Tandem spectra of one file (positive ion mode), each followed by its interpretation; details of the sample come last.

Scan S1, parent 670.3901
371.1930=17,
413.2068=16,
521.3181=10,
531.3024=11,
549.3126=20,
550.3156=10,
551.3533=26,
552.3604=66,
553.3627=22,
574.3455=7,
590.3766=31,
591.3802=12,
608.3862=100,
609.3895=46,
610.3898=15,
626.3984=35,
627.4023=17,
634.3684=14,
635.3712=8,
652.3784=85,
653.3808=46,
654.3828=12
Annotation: Losses from the precursor: H2O to 652.3784, 2 H2O to 634.3684, CO2 to 626.3984. No formula scored well. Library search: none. RT = 3.9 min

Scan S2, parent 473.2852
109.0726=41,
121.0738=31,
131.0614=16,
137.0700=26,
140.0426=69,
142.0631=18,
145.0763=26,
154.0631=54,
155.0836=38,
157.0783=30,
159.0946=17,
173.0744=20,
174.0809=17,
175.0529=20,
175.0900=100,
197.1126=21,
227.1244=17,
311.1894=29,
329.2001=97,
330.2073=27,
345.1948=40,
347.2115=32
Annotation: By mass alone: 145.0763 C9H9N2+. No formula scored well. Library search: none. RT = 3.9 min

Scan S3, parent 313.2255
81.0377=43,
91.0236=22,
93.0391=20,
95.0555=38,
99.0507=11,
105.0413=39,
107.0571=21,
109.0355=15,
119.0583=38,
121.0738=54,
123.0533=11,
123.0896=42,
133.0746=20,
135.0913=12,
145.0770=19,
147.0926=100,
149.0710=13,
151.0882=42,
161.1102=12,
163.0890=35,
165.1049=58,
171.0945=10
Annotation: By mass alone: 135.0913 C8H11N2+. No formula scored well. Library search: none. RT = 4.0 min

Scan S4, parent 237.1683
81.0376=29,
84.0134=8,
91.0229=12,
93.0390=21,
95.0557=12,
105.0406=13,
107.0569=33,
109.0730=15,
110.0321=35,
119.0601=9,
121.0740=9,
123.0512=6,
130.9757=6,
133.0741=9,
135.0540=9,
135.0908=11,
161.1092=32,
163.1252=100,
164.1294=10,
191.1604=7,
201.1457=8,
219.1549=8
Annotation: No formula scored well. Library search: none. RT = 4.0 min

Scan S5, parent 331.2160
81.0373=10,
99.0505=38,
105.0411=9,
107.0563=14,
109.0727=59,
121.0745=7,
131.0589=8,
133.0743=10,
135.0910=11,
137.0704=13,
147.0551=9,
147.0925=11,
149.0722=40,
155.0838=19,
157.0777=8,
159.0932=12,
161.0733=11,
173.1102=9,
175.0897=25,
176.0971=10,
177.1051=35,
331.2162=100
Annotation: By mass alone: 135.0910 C8H11N2+. No formula scored well. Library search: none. RT = 4.0 min

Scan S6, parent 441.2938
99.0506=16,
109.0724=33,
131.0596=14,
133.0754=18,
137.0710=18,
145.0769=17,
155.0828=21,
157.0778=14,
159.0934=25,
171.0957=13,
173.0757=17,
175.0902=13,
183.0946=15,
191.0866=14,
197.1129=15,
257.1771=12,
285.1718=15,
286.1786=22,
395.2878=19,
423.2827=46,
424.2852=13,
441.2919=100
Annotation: Losses from the precursor: H2O to 423.2827, CH2O2 to 395.2878. By mass alone: 137.0710 C7H9N2O+, 133.0754 C8H9N2+, 131.0596 C8H7N2+. No formula scored well. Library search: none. RT = 4.1 min

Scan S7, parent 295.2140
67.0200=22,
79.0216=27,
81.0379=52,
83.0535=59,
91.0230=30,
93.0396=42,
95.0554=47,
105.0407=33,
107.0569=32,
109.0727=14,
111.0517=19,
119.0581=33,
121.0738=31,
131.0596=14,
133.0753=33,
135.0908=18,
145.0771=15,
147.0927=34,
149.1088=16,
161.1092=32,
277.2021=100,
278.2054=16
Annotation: Losses from the precursor: H2O to 277.2021. By mass alone: 135.0908 C8H11N2+, 133.0753 C8H9N2+, 131.0596 C8H7N2+. No formula scored well. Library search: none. RT = 4.1 min

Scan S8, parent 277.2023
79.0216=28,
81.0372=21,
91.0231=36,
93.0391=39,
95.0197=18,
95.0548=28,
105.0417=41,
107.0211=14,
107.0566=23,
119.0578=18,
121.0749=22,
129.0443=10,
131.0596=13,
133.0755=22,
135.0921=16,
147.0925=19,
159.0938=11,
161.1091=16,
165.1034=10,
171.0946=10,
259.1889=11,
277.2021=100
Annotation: By mass alone: 135.0921 C8H11N2+, 133.0755 C8H9N2+, 131.0596 C8H7N2+. No formula scored well. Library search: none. RT = 4.1 min

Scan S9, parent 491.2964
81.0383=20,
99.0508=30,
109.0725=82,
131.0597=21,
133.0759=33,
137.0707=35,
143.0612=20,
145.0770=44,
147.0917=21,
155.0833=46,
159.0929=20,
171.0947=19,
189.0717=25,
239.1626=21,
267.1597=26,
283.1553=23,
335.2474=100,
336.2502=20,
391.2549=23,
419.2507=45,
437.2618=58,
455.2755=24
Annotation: Losses from the precursor: 2 H2O to 455.2755, 3 H2O to 437.2618. By mass alone: 147.0917 C9H11N2+, 133.0759 C8H9N2+, 131.0597 C8H7N2+. No formula scored well. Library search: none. RT = 4.1 min

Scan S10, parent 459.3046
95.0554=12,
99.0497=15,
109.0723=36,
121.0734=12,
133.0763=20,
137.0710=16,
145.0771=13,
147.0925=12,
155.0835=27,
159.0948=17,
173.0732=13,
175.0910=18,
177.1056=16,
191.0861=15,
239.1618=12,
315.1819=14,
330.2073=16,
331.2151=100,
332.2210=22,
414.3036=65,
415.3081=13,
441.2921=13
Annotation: Losses from the precursor: H2O to 441.2921. By mass alone: 137.0710 C7H9N2O+, 133.0763 C8H9N2+. No formula scored well. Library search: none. RT = 4.2 min

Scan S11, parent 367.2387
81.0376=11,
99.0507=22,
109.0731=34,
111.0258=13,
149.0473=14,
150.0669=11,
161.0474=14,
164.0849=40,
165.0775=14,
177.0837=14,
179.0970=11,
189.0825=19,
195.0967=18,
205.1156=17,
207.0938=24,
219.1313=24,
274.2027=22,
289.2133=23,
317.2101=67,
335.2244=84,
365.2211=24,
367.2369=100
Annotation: Tentative composition C23H31N2O2+. Some main peaks are unassigned, so the spectrum may be mixed. RT = 4.3 min

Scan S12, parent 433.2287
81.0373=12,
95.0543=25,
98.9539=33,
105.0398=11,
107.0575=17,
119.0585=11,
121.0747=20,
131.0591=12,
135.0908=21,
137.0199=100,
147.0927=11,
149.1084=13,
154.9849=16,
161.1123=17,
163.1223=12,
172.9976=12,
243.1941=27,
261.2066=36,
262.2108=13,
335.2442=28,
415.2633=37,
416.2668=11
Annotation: By mass alone: 163.1223 C10H15N2+, 135.0908 C8H11N2+. No formula scored well. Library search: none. RT = 4.3 min

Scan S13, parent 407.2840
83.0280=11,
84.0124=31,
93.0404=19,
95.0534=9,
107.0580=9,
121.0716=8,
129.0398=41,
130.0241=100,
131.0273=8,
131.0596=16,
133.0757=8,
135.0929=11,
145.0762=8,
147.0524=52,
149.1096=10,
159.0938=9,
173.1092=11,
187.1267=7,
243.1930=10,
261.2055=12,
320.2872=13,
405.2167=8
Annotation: By mass alone: 145.0762 C9H9N2+, 133.0757 C8H9N2+, 131.0596 C8H7N2+. No formula scored well. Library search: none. RT = 4.3 min

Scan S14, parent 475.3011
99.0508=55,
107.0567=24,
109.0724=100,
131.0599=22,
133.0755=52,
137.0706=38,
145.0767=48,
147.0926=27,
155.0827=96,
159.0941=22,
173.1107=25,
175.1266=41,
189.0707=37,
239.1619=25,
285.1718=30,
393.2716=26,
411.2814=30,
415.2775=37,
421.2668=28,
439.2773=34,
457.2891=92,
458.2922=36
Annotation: Losses from the precursor: H2O to 457.2891, 2 H2O to 439.2773, 3 H2O to 421.2668, C2H4O2 to 415.2775. By mass alone: 133.0755 C8H9N2+, 131.0599 C8H7N2+. No formula scored well. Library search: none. RT = 4.4 min

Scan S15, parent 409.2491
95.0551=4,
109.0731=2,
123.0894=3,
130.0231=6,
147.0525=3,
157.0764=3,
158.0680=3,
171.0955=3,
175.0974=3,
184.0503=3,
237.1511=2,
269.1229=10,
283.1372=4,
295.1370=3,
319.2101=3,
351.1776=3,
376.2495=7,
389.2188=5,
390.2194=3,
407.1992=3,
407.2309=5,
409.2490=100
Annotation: Tentative composition C25H33N2O3+. A better scan would help confirm this. RT = 4.4 min

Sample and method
Species: Chlorophyllum brunneum
MS platform: impact HD
Extract: methanol
Material: mushroom fruiting body tissue
Setting: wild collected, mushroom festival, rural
Study: Mount Pisgah Mushrooms 2019 Samples
